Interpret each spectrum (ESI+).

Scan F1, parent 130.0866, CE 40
(74.096 23) (84.045 999)[C4H6NO+] (85.029 63)[C4H5O2+] (102.055 25)
Annotation: C6H12NO2+; most likely C6H11NO2 as [M+H]+. No structure assigned. Likely class: Carboxylic acids and derivatives. Confidence 0.90. The spectrum may be mixed. RT 9.6 min.
Structure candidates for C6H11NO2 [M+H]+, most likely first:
Pipecolic acid, O=C(O)C1CCCCN1, p=0.38
not listed, p=0.62

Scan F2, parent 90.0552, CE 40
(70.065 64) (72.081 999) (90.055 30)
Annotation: Composition C3H8NO2+; not identified further. Possibly formed in the source. Some main peaks are unassigned, so the spectrum may be mixed. RT 9.5 min.

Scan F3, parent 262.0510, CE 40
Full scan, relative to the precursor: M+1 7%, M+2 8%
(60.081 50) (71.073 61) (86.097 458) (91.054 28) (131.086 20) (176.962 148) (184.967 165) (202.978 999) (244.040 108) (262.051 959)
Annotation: Neutral losses: H2O to 244.040, C3H9N to 202.978. Ranked ion formulas (unconfirmed): C6H17NO6PS+ (score 0.30, explains 91%). RT 9.5 min.

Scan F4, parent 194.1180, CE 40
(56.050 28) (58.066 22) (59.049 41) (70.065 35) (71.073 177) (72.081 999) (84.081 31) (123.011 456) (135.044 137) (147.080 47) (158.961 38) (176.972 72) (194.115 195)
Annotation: By mass alone: 72.081 C4H10N+. The spectrum may be mixed. RT 9.6 min.

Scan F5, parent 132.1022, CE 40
(70.065 84)[C4H8N+] (84.045 44)[C4H6NO+] (86.060 49)[C4H8NO+] (88.076 82)[C4H10NO+] (90.055 999)[C3H8NO2+]
Annotation: C6H14NO2+; most likely C6H13NO2 as [M+H]+. No structure assigned. Likely class: Carboxylic acids and derivatives. Confidence 0.90. The spectrum may be mixed. RT 9.6 min.
Structure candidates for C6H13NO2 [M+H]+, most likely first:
propan-2-yl (2S)-2-aminopropanoate, CC(C)OC(=O)C(C)N, p=0.14
propan-2-yl N,N-dimethylcarbamate, CC(C)OC(=O)N(C)C, p=0.03
not listed, p=0.83

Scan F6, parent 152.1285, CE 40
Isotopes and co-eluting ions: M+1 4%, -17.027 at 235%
(59.049 739)[C3H7O+] (73.065 999)[C4H9O+] (89.060 347)[C4H9O2+] (90.063 78) (111.043 42) (117.014 47) (117.091 118)[C6H13O2+] (135.102 402)[C6H15O3+]
Annotation: Tentatively 2-(2-Ethoxyethoxy)ethanol, CCOCCOCCO or a related isomer (C6H14O3, [M+NH4]+). Likely class: Organooxygen compounds. Confidence 0.52. RT 9.6 min.
Structure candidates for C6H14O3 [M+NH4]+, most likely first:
2-(2-Ethoxyethoxy)ethanol, CCOCCOCCO, p=0.47
not listed, p=0.53

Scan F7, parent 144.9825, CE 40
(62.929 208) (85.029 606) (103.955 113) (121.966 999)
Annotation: Likely inorganic or metal-containing ion. Confidence 0.65. RT 9.5 min.

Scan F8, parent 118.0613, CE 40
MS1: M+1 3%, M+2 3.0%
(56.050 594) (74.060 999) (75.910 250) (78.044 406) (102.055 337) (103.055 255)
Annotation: C3H8N3O2+; most likely C3H7N3O2 as [M+H]+. No structure assigned. RT 9.5 min.

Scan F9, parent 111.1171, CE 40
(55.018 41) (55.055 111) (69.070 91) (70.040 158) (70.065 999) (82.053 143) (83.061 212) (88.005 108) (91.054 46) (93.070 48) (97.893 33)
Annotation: By mass alone: 69.070 C5H9+, 55.055 C4H7+. The spectrum may be mixed. RT 9.6 min.

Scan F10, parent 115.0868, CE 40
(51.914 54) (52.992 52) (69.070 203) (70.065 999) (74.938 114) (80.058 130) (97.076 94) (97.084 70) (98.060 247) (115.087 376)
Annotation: Neutral losses: CH3NO to 70.065. Ranked ion formulas (unconfirmed): C5H11N2O+ (score 0.95, explains 61%). The first would be C5H10N2O as [M+H]+. If C5H11N2O+: peaks explained: 98.060 C5H8NO+, 97.076 C5H9N2+, 70.065 C4H8N+. The spectrum may be mixed. RT 9.5 min.

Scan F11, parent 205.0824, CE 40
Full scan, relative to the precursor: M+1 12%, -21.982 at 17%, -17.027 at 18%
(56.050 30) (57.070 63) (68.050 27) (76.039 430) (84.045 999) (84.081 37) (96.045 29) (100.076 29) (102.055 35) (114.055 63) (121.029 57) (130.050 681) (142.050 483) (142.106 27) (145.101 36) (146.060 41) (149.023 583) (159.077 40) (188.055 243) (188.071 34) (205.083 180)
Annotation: Neutral losses: NH3 to 188.055, C2H5NO2 to 130.050, C5H7NO3 to 76.039. By mass alone: 142.050 C6H8NO3+, 130.050 C5H8NO3+, 114.055 C5H8NO2+, 84.045 C4H6NO+, 76.039 C2H6NO2+, 57.070 C4H9+. RT 9.5 min.

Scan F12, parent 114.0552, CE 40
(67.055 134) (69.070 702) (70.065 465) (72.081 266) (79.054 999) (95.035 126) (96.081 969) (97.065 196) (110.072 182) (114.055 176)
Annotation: C5H8NO2+; most likely C5H7NO2 as [M+H]+. No structure assigned. The spectrum may be mixed. RT 9.5 min.

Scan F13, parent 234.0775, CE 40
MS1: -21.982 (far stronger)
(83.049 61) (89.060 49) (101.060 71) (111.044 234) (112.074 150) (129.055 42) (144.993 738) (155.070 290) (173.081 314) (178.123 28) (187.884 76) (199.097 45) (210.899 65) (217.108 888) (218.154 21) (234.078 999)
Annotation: C7H17NNaO4S+; most likely C7H17NO4S as [M+Na]+. No structure assigned. RT 9.6 min.

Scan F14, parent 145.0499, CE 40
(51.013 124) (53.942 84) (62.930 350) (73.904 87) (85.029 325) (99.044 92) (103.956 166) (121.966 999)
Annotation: Ion formula probably C6H9O4+. Possibly formed in the source. Some main peaks are unassigned, so the spectrum may be mixed. The spectrum may be mixed. RT 9.6 min.

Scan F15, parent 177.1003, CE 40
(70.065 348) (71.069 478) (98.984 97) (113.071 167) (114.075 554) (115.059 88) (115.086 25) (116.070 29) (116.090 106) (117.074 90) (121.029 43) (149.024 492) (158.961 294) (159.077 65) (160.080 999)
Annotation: By mass alone: 113.071 C5H9N2O+, 70.065 C4H8N+. The spectrum may be mixed. RT 9.5 min.

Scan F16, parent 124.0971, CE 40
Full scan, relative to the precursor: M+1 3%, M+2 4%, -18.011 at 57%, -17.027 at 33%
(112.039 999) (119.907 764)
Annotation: Ion formula probably C4H14NO3+. This ion alone may not settle the call. RT 9.6 min.

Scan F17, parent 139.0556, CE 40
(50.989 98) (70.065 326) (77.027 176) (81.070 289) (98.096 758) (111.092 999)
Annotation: By mass alone: 81.070 C6H9+. The spectrum may be mixed. RT 9.5 min.

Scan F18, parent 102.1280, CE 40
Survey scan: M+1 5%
(56.050 70) (58.066 84)[C3H8N+] (60.015 25) (60.045 65) (60.081 71)[C3H10N+] (72.081 47)[C4H10N+] (74.060 81) (74.097 135)[C4H12N+] (84.044 62) (102.128 999)[C6H16N+ (precursor)]
Annotation: Composition C6H16N+; not identified further. Likely class: Organonitrogen compounds. A better scan would help confirm this. Confidence 0.97. RT 9.5 min.

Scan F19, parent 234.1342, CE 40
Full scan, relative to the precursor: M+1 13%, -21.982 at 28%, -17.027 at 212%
(55.055 41)[C4H7+] (83.049 73)[C5H7O+] (89.060 37) (101.060 73)[C5H9O2+] (111.044 247)[C6H7O2+] (112.074 151) (127.075 31) (129.055 47)[C6H9O3+] (144.993 695) (155.071 281)[C8H11O3+] (166.980 21) (173.081 352)[C8H13O4+] (178.122 38) (187.883 75) (199.097 51)[C10H15O4+] (210.900 52) (217.108 999)[C10H17O5+] (228.832 34)
Annotation: [M+NH4]+ of C10H16O5; probably Lactone G (AA-DEG), O=C1CCCCC(=O)OCCOCCO1 or a near isomer. Confidence 0.76. RT 9.6 min.
Structure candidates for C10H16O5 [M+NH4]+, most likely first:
Lactone G (AA-DEG), O=C1CCCCC(=O)OCCOCCO1, p=0.39
9,10-dimethyl-1,4,7-trioxacycloundecane-8,11-dione, CC1C(=O)OCCOCCOC(=O)C1C, p=0.03
not listed, p=0.58

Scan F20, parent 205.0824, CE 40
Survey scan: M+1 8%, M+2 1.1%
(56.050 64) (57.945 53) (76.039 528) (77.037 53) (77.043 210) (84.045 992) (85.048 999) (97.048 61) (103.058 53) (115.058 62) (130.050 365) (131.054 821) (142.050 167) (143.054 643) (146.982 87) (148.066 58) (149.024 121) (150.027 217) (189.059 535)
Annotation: C7H13N2O5+; most likely C7H12N2O5 as [M+H]+. No structure assigned. Some main peaks are unassigned, so the spectrum may be mixed. RT 9.6 min.

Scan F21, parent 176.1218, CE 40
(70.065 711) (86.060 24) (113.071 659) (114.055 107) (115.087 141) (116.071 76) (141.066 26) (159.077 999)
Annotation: By mass alone: 70.065 C4H8N+. The spectrum may be mixed. RT 9.6 min.

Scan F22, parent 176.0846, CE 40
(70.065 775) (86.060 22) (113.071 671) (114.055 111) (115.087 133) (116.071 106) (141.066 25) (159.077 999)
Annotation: By mass alone: 115.087 C5H11N2O+, 113.071 C5H9N2O+, 70.065 C4H8N+. The spectrum may be mixed. RT 9.6 min.

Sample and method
MS platform: Thermo Q Exactive HF-X Orbitrap
Method: positive ion data-dependent MS/MS
Run type: pooled QC
This injection: chromatography: HILIC; SeQuant ZIC- pHILIC (150 x 2.1mm,5um); material: Blood (serum)
Project: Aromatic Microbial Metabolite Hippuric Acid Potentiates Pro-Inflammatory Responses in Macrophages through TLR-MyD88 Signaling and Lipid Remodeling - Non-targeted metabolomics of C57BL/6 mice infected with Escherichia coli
